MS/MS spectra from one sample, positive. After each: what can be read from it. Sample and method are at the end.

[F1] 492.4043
strong (>30%): 102.1275
medium (5-30%): 85.1010 [C6H13+]
weak (<5%): 60.0808
-> Ion formula probably C30H54NO4+. It comes off at 1361 s. Energy setting: 30.

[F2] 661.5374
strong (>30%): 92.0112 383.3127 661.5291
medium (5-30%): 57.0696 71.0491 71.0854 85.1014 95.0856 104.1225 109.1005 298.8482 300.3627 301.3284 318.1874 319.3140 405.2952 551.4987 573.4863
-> Fragments with one fitting formula: 109.1005 C8H13+, 95.0856 C7H11+, 85.1014 C6H13+, 71.0854 C5H11+, 71.0491 C4H7O+, 57.0696 C4H9+. No confident formula. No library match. It comes off at 1361 s. Energy setting: 30.

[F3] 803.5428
strong (>30%): 413.2659 [C24H38NaO4+]
medium (5-30%): 61.9809 71.0811 88.0980 272.1671 301.1397 [C16H22NaO4+]
-> Ion formula probably C48H76NaO8+. It comes off at 1361 s. Energy setting: 30.

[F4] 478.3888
strong (>30%): 88.1117 [C5H14N+]
-> Ion formula probably C29H52NO4+. It comes off at 1362 s. Energy setting: 30.

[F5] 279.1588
strong (>30%): 149.0230 [C8H5O3+]
medium (5-30%): 71.0853 [C5H11+]
weak (<5%): 57.0699 [C4H9+] 167.0330
-> [M+H]+ of C16H22O4; best candidate, uncertain: MEHP, CCCCC(CC)COC(=O)c1ccccc1C(=O)O. Likely class: Benzene and substituted derivatives. It comes off at 1363 s. Energy setting: 30.
Chance of each structure for C16H22O4 [M+H]+: MEHP, CCCCC(CC)COC(=O)c1ccccc1C(=O)O, p=67%; Octyl hydrogen phthalate, CCCCCCCCOC(=O)c1ccccc1C(=O)O, p=4%; none of these, p=29%

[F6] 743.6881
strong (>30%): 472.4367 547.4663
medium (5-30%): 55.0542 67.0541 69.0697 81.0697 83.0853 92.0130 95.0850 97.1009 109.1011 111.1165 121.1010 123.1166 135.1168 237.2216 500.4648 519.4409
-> Fragments with one fitting formula: 135.1168 C10H15+, 123.1166 C9H15+, 121.1010 C9H13+, 111.1165 C8H15+, 109.1011 C8H13+, 97.1009 C7H13+, 95.0850 C7H11+, 83.0853 C6H11+, 81.0697 C6H9+, 69.0697 C5H9+, 67.0541 C5H7+, 55.0542 C4H7+. No confident formula. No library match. It comes off at 1363 s. Energy setting: 30.

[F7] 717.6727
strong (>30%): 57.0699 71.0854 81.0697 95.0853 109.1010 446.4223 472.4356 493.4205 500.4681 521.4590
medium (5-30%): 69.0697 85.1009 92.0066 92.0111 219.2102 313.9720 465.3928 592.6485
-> Fragments with one fitting formula: 109.1010 C8H13+, 95.0853 C7H11+, 85.1009 C6H13+, 81.0697 C6H9+, 71.0854 C5H11+, 69.0697 C5H9+, 57.0699 C4H9+. No confident formula. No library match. It comes off at 1363 s. Energy setting: 30.

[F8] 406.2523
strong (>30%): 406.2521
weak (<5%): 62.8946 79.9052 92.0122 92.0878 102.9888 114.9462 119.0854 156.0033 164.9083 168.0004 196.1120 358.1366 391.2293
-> [M+H]+ of C30H31N, probably diAMS, CC(C)(c1ccccc1)c1ccc(Nc2ccc(C(C)(C)c3ccccc3)cc2)cc1. It comes off at 1364 s. Energy setting: 30.

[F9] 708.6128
strong (>30%): 88.1117
medium (5-30%): 57.0698 [C4H9+] 69.0695 [C5H9+] 71.0489 [C4H7O+] 81.0698 [C6H9+] 92.0058 92.0122 95.0852 [C7H11+] 97.0639 [C6H9O+] 109.1009 [C8H13+] 121.1017 [C9H13+] 271.7948 400.7943 407.3121 409.3297 [C25H45O4+] 483.9789 603.5262 689.0486
-> Ion formula probably C43H82NO6+. It comes off at 1364 s. Energy setting: 30.

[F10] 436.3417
strong (>30%): 149.0229 [C8H5O3+]
medium (5-30%): 57.0699 [C4H9+] 71.0854 [C5H11+] 167.0335 [C8H7O4+]
-> C26H46NO4+; most likely C26H42O4 as [M+NH4]+. No structure assigned. Likely class: Benzene and substituted derivatives. It comes off at 1365 s. Energy setting: 30.
Chance of each structure for C26H42O4 [M+NH4]+: Dinonyl phthalate, CCCCCCCCCOC(=O)c1ccccc1C(=O)OCCCCCCCCC, p=11%; Octyl decyl phthalate, CCCCCCCCCCOC(=O)c1ccccc1C(=O)OCCCCCCCC, p=5%; 1-O-heptyl 2-O-undecyl benzene-1,2-dicarboxylate, CCCCCCCCCCCOC(=O)c1ccccc1C(=O)OCCCCCCC, p=4%; bis(2-ethylheptyl) benzene-1,2-dicarboxylate, CCCCCC(CC)COC(=O)c1ccccc1C(=O)OCC(CC)CCCCC, p=3%; none of these, p=77%

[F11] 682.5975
strong (>30%): 57.0700 [C4H9+] 71.0489 [C4H7O+] 95.0853 [C7H11+] 381.2979 [C23H41O4+] 383.3131 409.3293 [C25H45O4+] 577.5155 [C37H69O4+]
medium (5-30%): 66.8961 81.0695 [C6H9+] 83.0852 [C6H11+] 92.0073 102.1270 109.1004 [C8H13+] 149.8217
-> Composition C41H80NO6+; not identified further. Likely class: Glycerolipids. It comes off at 1365 s. Energy setting: 30.

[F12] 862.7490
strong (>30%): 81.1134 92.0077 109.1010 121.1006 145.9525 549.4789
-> Composition C53H100NO7+; not identified further. This scan alone may not settle the call. It comes off at 1367 s. Energy setting: 30.

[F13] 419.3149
strong (>30%): 57.0700 [C4H9+] 71.0854 [C5H11+] 85.1010 [C6H13+] 149.0231 [C8H5O3+]
medium (5-30%): 59.0707 67.0653 92.0074 102.9859 272.1792
-> C26H43O4+; most likely C26H42O4 as [M+H]+. No structure assigned. Likely class: Benzene and substituted derivatives. It comes off at 1367 s. Energy setting: 30.
Chance of each structure for C26H42O4 [M+H]+: Diisononyl phthalate, CC(C)CCCCCCOC(=O)c1ccccc1C(=O)OCCCCCCC(C)C, p=30%; Bis(3,5,5-trimethylhexyl) phthalate, CC(CCOC(=O)c1ccccc1C(=O)OCCC(C)CC(C)(C)C)CC(C)(C)C, p=5%; bis(2,4-dimethylheptyl) benzene-1,2-dicarboxylate, CCCC(C)CC(C)COC(=O)c1ccccc1C(=O)OCC(C)CC(C)CCC, p=3%; none of these, p=62%

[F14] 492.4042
strong (>30%): 102.1275
weak (<5%): 60.0809 85.1010 [C6H13+]
-> Ion formula probably C30H54NO4+. It comes off at 1368 s. Energy setting: 30.

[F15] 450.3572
strong (>30%): 60.0809 [C3H10N+]
medium (5-30%): 149.0234 [C8H5O3+]
-> Composition C27H48NO4+; not identified further. This scan alone may not settle the call. It comes off at 1368 s. Energy setting: 30.

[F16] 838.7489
strong (>30%): 92.0112 547.4686 549.4860 [C35H65O4+]
medium (5-30%): 67.0542 [C5H7+] 69.0695 [C5H9+] 81.0698 [C6H9+] 83.0852 [C6H11+] 95.0855 [C7H11+] 97.1010 [C7H13+] 109.1011 [C8H13+] 121.1010 [C9H13+] 123.1160 [C9H15+] 135.1168 [C10H15+] 234.8997 314.0048 365.4453 366.8887 566.7628
-> Ion formula probably C51H100NO7+. It comes off at 1368 s. Energy setting: 30.

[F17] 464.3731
strong (>30%): 74.0963 [C4H12N+]
weak (<5%): 57.0698
-> Ion formula probably C28H50NO4+. It comes off at 1370 s. Energy setting: 30.

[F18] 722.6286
strong (>30%): 57.0698 [C4H9+] 102.1273 423.3442 722.6279 [C44H84NO6+ (precursor)]
medium (5-30%): 67.0540 [C5H7+] 69.0696 [C5H9+] 71.0855 [C5H11+] 81.0698 [C6H9+] 83.0852 [C6H11+] 89.0594 92.0074 92.0125 95.0852 [C7H11+] 109.1015 [C8H13+] 121.1011 [C9H13+] 446.4166 449.3646 549.4887
-> Ion formula probably C44H84NO6+. It comes off at 1370 s. Energy setting: 30.

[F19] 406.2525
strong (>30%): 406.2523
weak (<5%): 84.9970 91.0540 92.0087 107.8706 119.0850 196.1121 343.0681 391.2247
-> [M+H]+ of C30H31N; best candidate, uncertain: diAMS, CC(C)(c1ccccc1)c1ccc(Nc2ccc(C(C)(C)c3ccccc3)cc2)cc1. It comes off at 1370 s. Energy setting: 30.

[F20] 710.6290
strong (>30%): 57.0700 [C4H9+] 81.0699 [C6H9+] 95.0856 [C7H11+] 97.1009 [C7H13+] 109.1015 [C8H13+] 439.3800 465.3920 [C29H53O4+] 493.4262 521.4525
medium (5-30%): 67.0544 [C5H7+] 71.0858 [C5H11+] 83.0853 [C6H11+] 88.1121 149.8627 155.1446 183.1741 [C12H23O+] 237.2216 [C16H29O+] 521.2559
-> Composition C43H84NO6+; not identified further. Likely class: Glycerolipids. It comes off at 1370 s. Energy setting: 30.

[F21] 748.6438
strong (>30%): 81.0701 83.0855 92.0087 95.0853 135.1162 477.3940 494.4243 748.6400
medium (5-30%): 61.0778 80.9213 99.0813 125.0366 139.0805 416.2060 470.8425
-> Ion formula probably C46H86NO6+. It comes off at 1371 s. Energy setting: 30.

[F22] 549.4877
strong (>30%): 57.0700 [C4H9+] 67.0544 [C5H7+] 69.0697 [C5H9+] 71.0854 [C5H11+] 81.0695 [C6H9+] 83.0852 [C6H11+] 92.0099 93.0367 95.0853 [C7H11+] 97.1009 [C7H13+] 102.1275 109.1005 [C8H13+] 135.1161 [C10H15+] 549.4844 [C35H65O4+ (precursor)]
medium (5-30%): 55.0542 [C4H7+] 85.1007 [C6H13+] 120.8563 136.1572
-> C35H65O4+; most likely C35H66O5 as [M+H-H2O]+. No structure assigned. This scan alone may not settle the call. It comes off at 1373 s. Energy setting: 30.

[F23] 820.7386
strong (>30%): 102.1274
medium (5-30%): 85.1010 [C6H13+]
weak (<5%): 66.0202 122.0608 122.0692 123.0972 179.0598 396.7514 761.7732
-> Ion formula probably C51H98NO6+. Likely class: Glycerolipids. This scan alone may not settle the call. It comes off at 1373 s. Energy setting: 30.

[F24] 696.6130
strong (>30%): 57.0700 [C4H9+] 74.0963 81.0698 [C6H9+] 85.1013 [C6H13+] 92.0099 95.0853 [C7H11+] 97.1011 [C7H13+] 397.3286 423.3480 577.5110
medium (5-30%): 69.0699 [C5H9+] 71.0855 [C5H11+] 83.0855 [C6H11+] 85.0649 [C5H9O+] 102.1279 395.3188 398.8383 409.3292 [C25H45O4+]
-> Composition C42H82NO6+; not identified further. It comes off at 1374 s. Energy setting: 30.

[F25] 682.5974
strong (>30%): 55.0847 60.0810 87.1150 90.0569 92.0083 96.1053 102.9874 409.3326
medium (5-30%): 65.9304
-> Ion formula probably C41H80NO6+. Some main peaks are unassigned, so the spectrum may be mixed. It comes off at 1374 s. Energy setting: 30.

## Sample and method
Sample origin: Mus musculus
MS platform: Thermo Q Exactive Orbitrap
Preparation in this study: Modified Folch extraction (methanol/chloroform/water 5:5:2) with internal standards; UHPLC on Accucore C30 column, Q Exactive Orbitrap, positive mode, full MS 200-2000 m/z with data-dependent MS2.
Cobalamin: 500 nM
Dose: 100 uM
Material: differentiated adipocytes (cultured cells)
Treatment: iso-FA 16:0[D7] tracer
Strain: 3T3-L1
Time: 96 h
Genotype: Bckdha knockout
Data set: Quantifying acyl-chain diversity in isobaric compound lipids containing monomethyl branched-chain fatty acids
